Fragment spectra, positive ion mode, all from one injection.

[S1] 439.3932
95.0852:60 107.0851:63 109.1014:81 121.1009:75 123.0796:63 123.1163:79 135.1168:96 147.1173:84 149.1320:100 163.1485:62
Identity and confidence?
Tentative composition C31H51O+. A better scan would help confirm this. (p = 0.83). Retention time: 10.2 min.
Peaks:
163.1485 C12H19+
149.1320 C11H17+
147.1173 C11H15+
135.1168 C10H15+
123.1163 C9H15+
121.1009 C9H13+
109.1014 C8H13+
107.0851 C8H11+
95.0852 C7H11+

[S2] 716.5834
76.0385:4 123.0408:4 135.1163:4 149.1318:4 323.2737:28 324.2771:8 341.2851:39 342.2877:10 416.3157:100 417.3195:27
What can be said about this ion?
Ion C44H78NO6+, likely [M+H]+ of C44H77NO6; structure open. (p = 0.88). Retention time: 10.3 min.
Peaks:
416.3157 C26H42NO3+
341.2851 C24H37O+
323.2737 C24H35+
149.1318 C11H17+
135.1163 C10H15+
76.0385 C2H6NO2+
Ranked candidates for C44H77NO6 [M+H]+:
CCCCCCC(O)CCCCCCCCCCC(=O)OC1CCC2(C)C(CCC3C2CCC2(C)C(C(C)CCC(=O)NCC(=O)O)CCC32)C1 (in silico) 0.17
something else 0.83

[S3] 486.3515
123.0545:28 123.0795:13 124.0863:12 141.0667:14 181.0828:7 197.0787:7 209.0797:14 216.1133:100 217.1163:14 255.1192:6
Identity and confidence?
Fragments with one fitting formula: 124.0863 C6H10N3+. Retention time: 10.3 min.

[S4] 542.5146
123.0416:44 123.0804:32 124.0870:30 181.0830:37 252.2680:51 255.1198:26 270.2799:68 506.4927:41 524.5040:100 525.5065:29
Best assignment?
Ion C33H68NO4+, likely [M+H]+ of C33H67NO4; structure open. Retention time: 10.5 min.

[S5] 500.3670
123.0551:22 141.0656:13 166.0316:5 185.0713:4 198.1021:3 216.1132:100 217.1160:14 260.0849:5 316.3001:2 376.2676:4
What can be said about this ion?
Fragments with one fitting formula: 141.0656 C6H9N2O2+, 123.0551 C6H7N2O+. Retention time: 10.5 min.

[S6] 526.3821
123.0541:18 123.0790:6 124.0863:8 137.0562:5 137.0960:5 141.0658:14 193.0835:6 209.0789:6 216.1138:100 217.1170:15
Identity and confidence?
Fragments with one fitting formula: 141.0658 C6H9N2O2+, 124.0863 C6H10N3+. Retention time: 10.6 min.

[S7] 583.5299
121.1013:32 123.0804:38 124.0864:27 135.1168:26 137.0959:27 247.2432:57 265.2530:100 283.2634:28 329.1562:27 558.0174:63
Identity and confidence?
Tentatively 12-(12-hydroxyoctadecanoyloxy)octadecanoic acid, CCCCCCC(O)CCCCCCCCCCC(=O)OC(CCCCCC)CCCCCCCCCCC(=O)O or a related isomer (C36H70O5, [M+H]+). Retention time: 10.9 min.

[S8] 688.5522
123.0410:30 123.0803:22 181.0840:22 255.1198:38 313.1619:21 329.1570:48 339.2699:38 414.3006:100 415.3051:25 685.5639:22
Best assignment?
Tentatively CCCCCCCCCCCCCCCC(=O)OC1CCC2(C)C(CCC3C2CC(O)C2(C)C(C(C)CCC(=O)NCC(=O)O)CCC32)C1 or a related isomer (C42H73NO6, [M+H]+). Retention time: 10.9 min.

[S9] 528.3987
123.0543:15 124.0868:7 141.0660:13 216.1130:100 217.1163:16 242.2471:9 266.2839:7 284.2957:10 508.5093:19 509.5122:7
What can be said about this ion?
Fragments with one fitting formula: 141.0660 C6H9N2O2+, 124.0868 C6H10N3+. Retention time: 11.0 min.

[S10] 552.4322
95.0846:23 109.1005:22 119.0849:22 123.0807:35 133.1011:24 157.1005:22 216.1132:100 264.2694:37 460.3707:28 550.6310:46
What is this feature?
Fragments with one fitting formula: 157.1005 C12H13+, 133.1011 C10H13+, 119.0849 C9H11+, 109.1005 C8H13+. Retention time: 11.1 min.

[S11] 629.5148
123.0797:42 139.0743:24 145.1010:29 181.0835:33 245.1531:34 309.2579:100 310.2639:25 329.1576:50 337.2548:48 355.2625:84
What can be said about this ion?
Fragments with one fitting formula: 145.1010 C11H13+. Retention time: 11.2 min.

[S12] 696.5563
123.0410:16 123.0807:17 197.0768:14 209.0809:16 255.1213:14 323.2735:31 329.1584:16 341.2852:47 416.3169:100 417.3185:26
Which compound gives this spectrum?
Tentative composition C44H74NO5+. (p = 0.80). Retention time: 11.2 min.
Peaks:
416.3169 C26H42NO3+
323.2735 C24H35+
Ranked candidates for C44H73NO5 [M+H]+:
CCCCCC=CCC=CCCCCCCCC(=O)OC1CCC2(C)C(CCC3C2CCC2(C)C(C(C)CCC(=O)NCC(=O)O)CCC32)C1 0.15
CCCCCC=CCC=CCCCCCCCC(=O)OC(COC(=O)CCCCCCCC=CCCCCCCCCO)Nc1ccccc1 (in silico) 0.06
something else 0.79

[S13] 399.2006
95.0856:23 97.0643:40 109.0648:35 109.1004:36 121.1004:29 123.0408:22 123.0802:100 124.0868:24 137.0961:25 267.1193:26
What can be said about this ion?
Fragments with one fitting formula: 137.0961 C9H13O+, 124.0868 C6H10N3+, 109.1004 C8H13+, 109.0648 C7H9O+, 95.0856 C7H11+. Retention time: 11.2 min.

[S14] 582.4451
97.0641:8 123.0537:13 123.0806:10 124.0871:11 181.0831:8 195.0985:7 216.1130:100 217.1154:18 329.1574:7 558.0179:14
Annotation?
Unknown. Retention time: 11.6 min.

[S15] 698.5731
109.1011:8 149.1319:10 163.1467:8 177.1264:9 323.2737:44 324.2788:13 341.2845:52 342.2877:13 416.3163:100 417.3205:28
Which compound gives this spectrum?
Tentatively CCCCCCCCC=CCCCCCCCC(=O)OC1CCC2(C)C(CCC3C2CCC2(C)C(C(C)CCC(=O)NCC(=O)O)CCC32)C1 or a related isomer (C44H75NO5, [M+H]+). (p = 0.63). Retention time: 11.7 min.
Peaks:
416.3163 C26H42NO3+
341.2845 C24H37O+
323.2737 C24H35+
177.1264 C12H17O+
149.1319 C11H17+
109.1011 C8H13+
Ranked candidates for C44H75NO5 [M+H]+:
CCCCCCCCC=CCCCCCCCC(=O)OC1CCC2(C)C(CCC3C2CCC2(C)C(C(C)CCC(=O)NCC(=O)O)CCC32)C1 0.63
something else 0.37

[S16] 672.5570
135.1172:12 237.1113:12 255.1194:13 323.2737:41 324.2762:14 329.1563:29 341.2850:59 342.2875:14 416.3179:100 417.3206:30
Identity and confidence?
Composition C42H74NO5+; not identified further. A better scan would help confirm this. Retention time: 11.7 min.

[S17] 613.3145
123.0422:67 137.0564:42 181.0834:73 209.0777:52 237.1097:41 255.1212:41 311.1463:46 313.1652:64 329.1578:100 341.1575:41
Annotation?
Candidate ion formulas, none certain: C36H46NaO7+ (87% of fragment height). Retention time: 12.6 min.

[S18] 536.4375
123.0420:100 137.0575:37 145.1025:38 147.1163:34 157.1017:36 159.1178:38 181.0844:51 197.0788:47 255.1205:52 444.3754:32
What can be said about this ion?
Fragments with one fitting formula: 157.1017 C12H13+, 147.1163 C11H15+. Retention time: 12.8 min.

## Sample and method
Species named by the depositors: Homo sapiens
MS platform: maXis
Study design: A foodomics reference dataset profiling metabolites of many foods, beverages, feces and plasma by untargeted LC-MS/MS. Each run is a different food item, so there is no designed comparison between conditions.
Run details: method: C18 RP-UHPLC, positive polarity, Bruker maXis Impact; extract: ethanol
Dataset: CIAO C18-LC-MS/MS Positive Polarity
